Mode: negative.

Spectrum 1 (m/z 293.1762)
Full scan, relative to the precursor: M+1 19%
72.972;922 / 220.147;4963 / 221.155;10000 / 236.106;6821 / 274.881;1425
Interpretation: Candidate ion formulas, none certain: C17H25O4- 0.89. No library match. Retention time: 623 s. Energy setting: 77.

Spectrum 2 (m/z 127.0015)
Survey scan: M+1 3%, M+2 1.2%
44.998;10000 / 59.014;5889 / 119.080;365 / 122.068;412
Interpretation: Likely salt cluster ion: C3H4O4Na-. A better scan would help confirm this. (p = 0.95). Retention time: 623 s. Energy setting: 77.

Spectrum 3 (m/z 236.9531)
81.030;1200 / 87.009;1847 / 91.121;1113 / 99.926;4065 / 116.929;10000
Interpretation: Likely inorganic or metal-containing ion. A better scan would help confirm this. (p = 0.78). Retention time: 622 s. Energy setting: 77.

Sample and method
Organism or sample type: Escherichia coli
Instrument: Thermo Orbitrap Exploris 240
This injection: time: 2 h; strain: clinical isolate; dose: 4x MIC; material: bacterial cell pellet
Dataset: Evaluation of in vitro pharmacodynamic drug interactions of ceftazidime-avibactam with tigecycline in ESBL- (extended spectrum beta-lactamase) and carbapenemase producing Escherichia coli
